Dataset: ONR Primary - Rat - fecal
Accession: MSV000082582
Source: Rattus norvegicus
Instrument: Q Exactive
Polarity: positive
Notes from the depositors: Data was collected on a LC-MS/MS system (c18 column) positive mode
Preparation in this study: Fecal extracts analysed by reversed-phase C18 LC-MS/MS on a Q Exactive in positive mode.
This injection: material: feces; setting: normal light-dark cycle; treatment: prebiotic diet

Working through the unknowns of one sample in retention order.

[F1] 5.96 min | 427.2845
{"msms": [[81.0702, 4], [93.0697, 3], [95.0855, 3], [107.0854, 6, "C8H11+"], [109.1009, 3], [119.0856, 3], [121.1014, 3], [135.1165, 6, "C10H15+"], [149.0963, 100, "C10H13O+"], [150.0999, 3], [159.1172, 3], [201.1638, 2], [409.3114, 3], [427.2839, 86, "C27H39O4+ precursor"]]}
ID: Best ion formula, uncertain: C27H39O4+.

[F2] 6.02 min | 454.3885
{"msms": [[105.0697, 6, "C8H9+"], [109.1015, 11, "C8H13+"], [119.0855, 7, "C9H11+"], [133.1010, 6, "C10H13+"], [135.1165, 7, "C10H15+"], [145.1015, 10, "C11H13+"], [149.0963, 14, "C10H13O+"], [157.1013, 7, "C12H13+"], [199.1700, 29, "C12H23O2+"], [262.2861, 6], [281.2262, 7], [316.1893, 6], [383.3322, 100, "C27H43O+ loss of H9NO3"], [401.3430, 29, "C27H45O2+ loss of 2 H2O + NH3"]]}
ID: [M+NH4]+ of C27H48O4; a weak lead is 5beta-cholestane-3alpha,7alpha,12alpha,26-tetrol, CC(CO)CCCC(C)C1CCC2C3C(O)CC4CC(O)CCC4(C)C3CC(O)C12C or something close to it.
Possible structures for C27H48O4 [M+NH4]+ (probability): 5beta-cholestane-3alpha,7alpha,12alpha,26-tetrol, CC(CO)CCCC(C)C1CCC2C3C(O)CC4CC(O)CCC4(C)C3CC(O)C12C 14% | 5beta-Cholestane-3alpha,7alpha,12alpha,23-tetrol, CC(C)CC(O)CC(C)C1CCC2C3C(O)CC4CC(O)CCC4(C)C3CC(O)C12C 6% | 5beta-cholestane-3alpha,7alpha,12alpha,24-tetrol, CC(C)C(O)CCC(C)C1CCC2C3C(O)CC4CC(O)CCC4(C)C3CC(O)C12C 5% | CCC1C(O)C2C(CC(O)C3(C)C(C(C)CC(C)CO)CCC23)C2(C)CCC(O)CC12 4% | Cholestane-3,7,12,25-tetrol, CC(CCCC(C)(C)O)C1CCC2C3C(O)CC4CC(O)CCC4(C)C3CC(O)C12C 3% | something else 68%

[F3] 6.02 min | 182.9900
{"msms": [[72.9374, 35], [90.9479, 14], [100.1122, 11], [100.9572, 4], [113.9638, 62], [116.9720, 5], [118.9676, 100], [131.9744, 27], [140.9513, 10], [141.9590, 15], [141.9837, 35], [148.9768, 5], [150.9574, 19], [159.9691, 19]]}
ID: Likely inorganic or metal-containing ion.

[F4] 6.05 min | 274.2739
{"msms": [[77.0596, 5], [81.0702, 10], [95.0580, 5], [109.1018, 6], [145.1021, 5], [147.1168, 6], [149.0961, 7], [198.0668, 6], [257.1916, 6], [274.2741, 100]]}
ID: Best ion formula, uncertain: C16H36NO2+.

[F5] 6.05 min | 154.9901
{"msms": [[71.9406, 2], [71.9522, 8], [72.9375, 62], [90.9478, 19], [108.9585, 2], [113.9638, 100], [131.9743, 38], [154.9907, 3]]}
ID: Likely inorganic or metal-containing ion.

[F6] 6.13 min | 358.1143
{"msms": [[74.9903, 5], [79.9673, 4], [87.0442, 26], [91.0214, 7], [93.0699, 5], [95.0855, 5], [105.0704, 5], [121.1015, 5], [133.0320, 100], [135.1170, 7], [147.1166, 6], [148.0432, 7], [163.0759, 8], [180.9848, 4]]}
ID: Formula candidates: C16H24NO4S2+, score 0.83. If right, neutral C16H23NO4S2, [M+H]+. Assuming C16H24NO4S2+: assigned ions: 163.0759 C10H11O2+, 148.0432 C5H10NO2S+, 147.1166 C11H15+, 135.1170 C10H15+, 133.0320 C5H9O2S+, 121.1015 C9H13+, 105.0704 C8H9+, 95.0855 C7H11+, 93.0699 C7H9+, 91.0214 C3H7OS+, 87.0442 C4H7O2+, 74.9903 C2H3OS+.

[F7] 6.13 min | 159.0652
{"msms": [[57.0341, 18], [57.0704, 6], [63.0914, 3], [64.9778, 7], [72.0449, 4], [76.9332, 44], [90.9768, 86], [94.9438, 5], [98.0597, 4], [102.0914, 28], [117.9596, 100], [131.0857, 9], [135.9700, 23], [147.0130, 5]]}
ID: Best ion formula, uncertain: C7H11O4+. Some main peaks are unassigned, so the spectrum may be mixed.

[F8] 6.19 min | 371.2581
{"msms": [[81.0701, 15, "C6H9+"], [95.0856, 13, "C7H11+"], [97.0649, 5, "C6H9O+"], [107.0857, 12, "C8H11+"], [109.1013, 7, "C8H13+"], [121.1010, 7, "C9H13+"], [135.1172, 14, "C10H15+"], [149.0963, 12, "C10H13O+"], [161.0962, 7, "C11H13O+"], [161.1326, 8, "C12H17+"], [175.1484, 7, "C13H19+"], [235.1696, 38, "C15H23O2+"], [353.2475, 6, "C24H33O2+ loss of H2O"], [371.2581, 100, "C24H35O3+ precursor"]]}
ID: [M+H]+ of C24H34O3, probably 3-oxochola-4,6-dien-24-oate, CC(CCC(=O)O)C1CCC2C3C=CC4=CC(=O)CCC4(C)C3CCC12C.
Possible structures for C24H34O3 [M+H]+ (probability): 3-oxochola-4,6-dien-24-oate, CC(CCC(=O)O)C1CCC2C3C=CC4=CC(=O)CCC4(C)C3CCC12C 86% | something else 14%

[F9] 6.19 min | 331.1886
{"msms": [[57.0706, 11, "C4H9+"], [64.9782, 8], [95.0858, 13, "C7H11+"], [107.0861, 6, "C8H11+"], [111.8690, 6], [149.0969, 12, "C10H13O+"], [189.1284, 7, "C13H17O+"], [267.1743, 8, "C19H23O+ loss of CH2O2 + H2O"], [331.1893, 100, "C20H27O4+ precursor"]]}
ID: Best ion formula, uncertain: C20H27O4+. A better scan would help confirm this.

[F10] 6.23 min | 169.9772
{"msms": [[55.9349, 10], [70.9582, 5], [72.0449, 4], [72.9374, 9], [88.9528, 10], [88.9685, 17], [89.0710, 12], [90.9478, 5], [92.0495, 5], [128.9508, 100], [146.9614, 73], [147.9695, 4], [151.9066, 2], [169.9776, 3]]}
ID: Likely inorganic or metal-containing ion.

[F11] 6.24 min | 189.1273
{"msms": [[58.9638, 3], [141.8469, 4], [147.0810, 5, "C10H11O+ loss of C3H6"], [147.1169, 4, "C11H15+ loss of C2H2O"], [149.0240, 8], [167.7891, 4], [174.1050, 15, "C12H14O+•"], [187.0461, 4], [189.1274, 100, "C13H17O+ precursor"]]}
ID: Best ion formula, uncertain: C13H17O+.
Possible structures for C13H16O [M+H]+ (probability): 2,6,7,8-tetramethyl-2H-chromene, Cc1cc2c(c(C)c1C)OC(C)C=C2 22% | 4-cyclopentylidene-2,6-dimethylcyclohexa-2,5-dien-1-one, CC1=CC(=C2CCCC2)C=C(C)C1=O 8% | 6-methoxy-5,8-dimethylidene-1,2,3,4-tetrahydronaphthalene, C=c1cc(OC)c(=C)c2c1CCCC2 7% | something else 63%

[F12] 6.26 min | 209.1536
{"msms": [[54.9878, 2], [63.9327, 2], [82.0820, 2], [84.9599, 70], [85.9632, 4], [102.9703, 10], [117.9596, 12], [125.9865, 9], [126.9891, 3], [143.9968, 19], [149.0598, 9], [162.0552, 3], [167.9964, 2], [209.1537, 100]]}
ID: Ion formula C13H21O2+; adduct and structure open. A better scan would help confirm this. Some main peaks are unassigned, so the spectrum may be mixed.

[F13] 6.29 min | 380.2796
{"msms": [[57.0704, 8, "C4H9+"], [71.0860, 12, "C5H11+"], [78.9783, 7], [85.1014, 11, "C6H13+"], [89.0599, 53], [109.1010, 15, "C8H13+"], [123.1172, 14, "C9H15+"], [133.0860, 14], [272.2137, 12, "C19H28O+•"], [301.2164, 100, "C20H29O2+ loss of C2H9NO2"]]}
ID: Likely formula C22H34O4 ([M+NH4]+, ion C22H38NO4+).
Possible structures for C22H34O4 [M+NH4]+ (probability): CC12CCC3C(CCC4C(C)(C(=O)OCCO)CCCC34C)(CC1=O)C2 16% | CC(=O)OC1CC23CCC4C(C)(C(=O)O)CCCC4(C)C2CCC1(C)C3 7% | Dimethyl ent-16alpha-kaurane-17,19-dioate, COC(=O)C1CC23CCC4C(C)(C(=O)OC)CCCC4(C)C2CCC1C3 4% | something else 73%

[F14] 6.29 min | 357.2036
{"msms": [[81.0701, 3, "C6H9+"], [90.9768, 10], [95.0857, 3, "C7H11+"], [109.1015, 8, "C8H13+"], [121.1012, 3, "C9H13+"], [135.1170, 4, "C10H15+"], [147.1169, 2, "C11H15+"], [149.1328, 3, "C11H17+"], [161.1327, 7, "C12H17+"], [191.1042, 16, "C10H16NaO2+"], [201.1641, 3, "C15H21+"], [275.2010, 2, "C18H27O2+ loss of C2H3NaO2"], [329.1718, 33, "C18H26NaO4+ loss of C2H4"], [357.2043, 100, "C20H30NaO4+ precursor"]]}
ID: Likely formula C20H30O4 ([M+Na]+, ion C20H30NaO4+). A better scan would help confirm this.

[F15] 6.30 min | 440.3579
{"msms": [[57.0704, 18, "C4H9+"], [71.0858, 22, "C5H11+"], [73.0651, 6, "C4H9O+"], [83.0860, 3], [85.1014, 23, "C6H13+"], [89.0598, 100, "C4H9O2+"], [117.0910, 2], [133.0860, 43, "C6H13O3+"], [141.1639, 2], [149.0963, 7, "C10H13O+"], [177.1121, 12, "C8H17O4+"], [229.2166, 8, "C14H29O2+"], [283.1738, 7], [423.3327, 13, "C22H47O7+ loss of NH3"]]}
ID: [M+NH4]+ of C22H46O7; a weak lead is CCCCCCCCCCOCCOCCOCCOCCOCCOCCO or something close to it. Class: Organooxygen compounds.
Possible structures for C22H46O7 [M+NH4]+ (probability): CCCCCCCCCCOCCOCCOCCOCCOCCOCCO 64% | CC(C)CCCCCCCOCCOCCOCCOCCOCCOCCO 6% | something else 30%

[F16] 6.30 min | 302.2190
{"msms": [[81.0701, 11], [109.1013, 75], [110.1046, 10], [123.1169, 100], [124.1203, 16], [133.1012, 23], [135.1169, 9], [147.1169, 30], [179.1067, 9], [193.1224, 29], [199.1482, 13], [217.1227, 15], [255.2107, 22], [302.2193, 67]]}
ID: Best ion formula, uncertain: C20H29O2+. The selected precursor is its M+1 isotope peak.

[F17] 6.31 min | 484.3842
{"msms": [[57.0704, 15, "C4H9+"], [71.0858, 23, "C5H11+"], [73.0652, 3], [85.1014, 26, "C6H13+"], [87.0441, 3], [89.0598, 100, "C4H9O2+"], [117.0906, 3], [133.0858, 46, "C6H13O3+"], [141.1632, 3], [177.1121, 13, "C8H17O4+"], [185.1901, 3], [229.2162, 4], [327.2007, 3], [467.3584, 3]]}
ID: [M+NH4]+ of C24H50O8; a weak lead is CCCCCCCCCCOCCOCCOCCOCCOCCOCCOCCO or something close to it.
Possible structures for C24H50O8 [M+NH4]+ (probability): CCCCCCCCCCOCCOCCOCCOCCOCCOCCOCCO 67% | something else 33%

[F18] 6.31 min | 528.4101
{"msms": [[52.9293, 4], [57.0705, 28, "C4H9+"], [63.9006, 4], [71.0098, 3], [71.0858, 20, "C5H11+"], [73.0654, 6, "C4H9O+"], [85.1014, 27, "C6H13+"], [89.0598, 100, "C4H9O2+"], [133.0858, 47, "C6H13O3+"], [177.1125, 6, "C8H17O4+"], [210.0381, 3], [237.8895, 4], [511.3849, 5, "C26H55O9+ loss of NH3"]]}
ID: [M+NH4]+ of C26H54O9; probably CCCCCCCCCCOCCOCCOCCOCCOCCOCCOCCOCCO or a near isomer. Class: Organooxygen compounds.
Possible structures for C26H54O9 [M+NH4]+ (probability): CCCCCCCCCCOCCOCCOCCOCCOCCOCCOCCOCCO 70% | something else 30%

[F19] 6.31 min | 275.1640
{"msms": [[83.0494, 4, "C5H7O+"], [93.0704, 5, "C7H9+"], [95.0855, 6, "C7H11+"], [97.0650, 7, "C6H9O+"], [105.0699, 8, "C8H9+"], [109.1011, 5, "C8H13+"], [119.0857, 6, "C9H11+"], [147.1166, 6, "C11H15+"], [171.1167, 9, "C13H15+"], [173.1330, 5, "C13H17+"], [211.1487, 5, "C16H19+ loss of CH2O2 + H2O"], [229.1588, 27, "C16H21O+ loss of CH2O2"], [261.1476, 9], [275.1642, 100, "C17H23O3+ precursor"]]}
ID: Likely formula C17H22O3 ([M+H]+, ion C17H23O3+).
Possible structures for C17H22O3 [M+H]+ (probability): CC12CCCC3(OC1=O)C2CC=C1CC(=O)CCC13C 23% | CC12CCC(=O)C=C1CCC1C2=CCCC1(C)C(=O)O 10% | something else 67%

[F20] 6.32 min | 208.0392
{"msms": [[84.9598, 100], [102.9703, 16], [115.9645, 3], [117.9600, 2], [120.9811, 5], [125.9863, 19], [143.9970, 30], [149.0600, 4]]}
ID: Likely calcium adduct ion: CaC7H10N3O2+.

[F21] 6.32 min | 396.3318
{"msms": [[57.0704, 18, "C4H9+"], [71.0859, 25, "C5H11+"], [83.0858, 5, "C6H11+"], [85.1014, 26, "C6H13+"], [89.0598, 100, "C4H9O2+"], [109.1011, 2], [133.0861, 38, "C6H13O3+"], [151.0977, 2], [155.8513, 2], [177.1125, 11, "C8H17O4+"], [229.2172, 4], [239.1495, 12, "C10H23O6+"], [261.2321, 2], [379.3060, 20, "C20H43O6+ loss of NH3"]]}
ID: [M+NH4]+ of C20H42O6; a weak lead is 2-[2-[2-[2-(2-decoxyethoxy)ethoxy]ethoxy]ethoxy]ethanol, CCCCCCCCCCOCCOCCOCCOCCOCCO or something close to it.
Possible structures for C20H42O6 [M+NH4]+ (probability): 2-[2-[2-[2-(2-decoxyethoxy)ethoxy]ethoxy]ethoxy]ethanol, CCCCCCCCCCOCCOCCOCCOCCOCCO 52% | CCCCC(C)CCCCOCCOCCOCCOCCOCCO 6% | CCCCCCC(C)CCOCCOCCOCCOCCOCCO 5% | CC(C)CCCCCCCOCCOCCOCCOCCOCCO 4% | CCCCCC(C)CCCOCCOCCOCCOCCOCCO 4% | something else 29%

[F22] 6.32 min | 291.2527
{"msms": [[57.0704, 39, "C4H9+"], [71.0860, 31, "C5H11+"], [77.9024, 4], [83.9823, 4], [85.1015, 22, "C6H13+"], [89.0598, 100], [133.0859, 9], [151.0966, 9, "C6H15O4+"], [269.0578, 6]]}
ID: [M+H]+ of C16H34O4; probably 2-[2-(2-decoxyethoxy)ethoxy]ethanol, CCCCCCCCCCOCCOCCOCCO or a near isomer. Class: Organooxygen compounds.
Possible structures for C16H34O4 [M+H]+ (probability): 2-[2-(2-decoxyethoxy)ethoxy]ethanol, CCCCCCCCCCOCCOCCOCCO 73% | something else 27%

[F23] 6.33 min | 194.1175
{"msms": [[58.0656, 20, "C3H8N+"], [71.9522, 25], [107.0493, 3, "C7H7O+ loss of C4H9NO"], [111.9683, 10], [112.9667, 6], [112.9784, 9], [129.9790, 4], [130.9670, 3], [130.9891, 12], [135.0441, 65, "C8H7O2+ loss of C3H9N"], [136.0477, 4], [147.1168, 2], [148.9777, 3], [194.1177, 100, "C11H16NO2+ precursor"]]}
ID: Likely formula C11H16NO2 ([M]+, ion C11H16NO2+).
Possible structures for C11H16NO2 [M]+ (probability): (4-carboxyphenyl)methyl-trimethylazanium, C[N+](C)(C)Cc1ccc(C(=O)O)cc1 48% | (3-carboxyphenyl)methyl-trimethylazanium, C[N+](C)(C)Cc1cccc(C(=O)O)c1 3% | something else 49%

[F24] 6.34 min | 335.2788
{"msms": [[57.0704, 23, "C4H9+"], [71.0859, 24, "C5H11+"], [73.0652, 2], [83.0859, 2], [85.1012, 22, "C6H13+"], [89.0598, 100], [97.1014, 2], [107.0705, 2], [133.0858, 24], [195.1228, 12, "C8H19O5+"]]}
ID: [M+H]+ of C18H38O5; a weak lead is 2-[2-[2-(2-decoxyethoxy)ethoxy]ethoxy]ethanol, CCCCCCCCCCOCCOCCOCCOCCO or something close to it.
Possible structures for C18H38O5 [M+H]+ (probability): 2-[2-[2-(2-decoxyethoxy)ethoxy]ethoxy]ethanol, CCCCCCCCCCOCCOCCOCCOCCO 70% | something else 30%

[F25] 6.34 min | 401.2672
{"msms": [[81.0701, 13, "C6H9+"], [93.0702, 6, "C7H9+"], [95.0854, 6, "C7H11+"], [107.0856, 6, "C8H11+"], [109.1011, 5, "C8H13+"], [145.1014, 6, "C11H13+"], [149.0964, 6, "C10H13O+"], [151.0756, 100, "C9H11O2+"], [177.0911, 23, "C11H13O2+"], [189.0910, 11, "C12H13O2+"], [191.1068, 88, "C12H15O2+"], [203.1068, 14, "C13H15O2+"], [205.1226, 16, "C13H17O2+"], [219.1396, 4]]}
ID: [M+H]+ of C25H36O4; best candidate, uncertain: 11'-carboxy-gamma-tocotrienol, CC(=CCCC1(C)CCc2cc(O)c(C)c(C)c2O1)CCC=C(C)CCC(=O)O.
Possible structures for C25H36O4 [M+H]+ (probability): 11'-carboxy-gamma-tocotrienol, CC(=CCCC1(C)CCc2cc(O)c(C)c(C)c2O1)CCC=C(C)CCC(=O)O 57% | something else 43%

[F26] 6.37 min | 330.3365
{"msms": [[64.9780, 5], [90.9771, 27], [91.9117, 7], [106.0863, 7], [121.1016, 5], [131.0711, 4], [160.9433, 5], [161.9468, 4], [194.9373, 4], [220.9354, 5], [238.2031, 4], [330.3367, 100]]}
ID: Best ion formula, uncertain: C20H44NO2+.

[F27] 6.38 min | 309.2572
{"msms": [[81.0700, 5, "C6H9+"], [93.0699, 6, "C7H9+"], [95.0855, 5, "C7H11+"], [107.0859, 6, "C8H11+"], [145.1014, 57, "C11H13+"], [147.1167, 6, "C11H15+"], [149.1330, 18, "C11H17+"], [161.1328, 10, "C12H17+"], [167.0889, 33], [199.1483, 9, "C15H19+"], [201.1643, 9, "C15H21+"], [215.1799, 6, "C16H23+ loss of C7H10"], [227.1799, 6, "C17H23+ loss of C6H10"], [309.2580, 100, "C23H33+ precursor"]]}
ID: Best ion formula, uncertain: C23H33+.

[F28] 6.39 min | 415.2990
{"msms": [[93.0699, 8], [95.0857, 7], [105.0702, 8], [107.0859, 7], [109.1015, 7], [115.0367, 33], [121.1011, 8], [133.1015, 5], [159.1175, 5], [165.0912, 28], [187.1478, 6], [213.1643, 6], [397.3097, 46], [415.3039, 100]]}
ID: By mass alone: 159.1175 C12H15+, 133.1015 C10H13+, 121.1011 C9H13+, 109.1015 C8H13+, 107.0859 C8H11+, 105.0702 C8H9+, 95.0857 C7H11+, 93.0699 C7H9+.

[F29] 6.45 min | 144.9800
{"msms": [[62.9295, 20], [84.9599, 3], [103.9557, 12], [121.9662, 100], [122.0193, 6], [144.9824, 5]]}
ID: Likely inorganic or metal-containing ion.
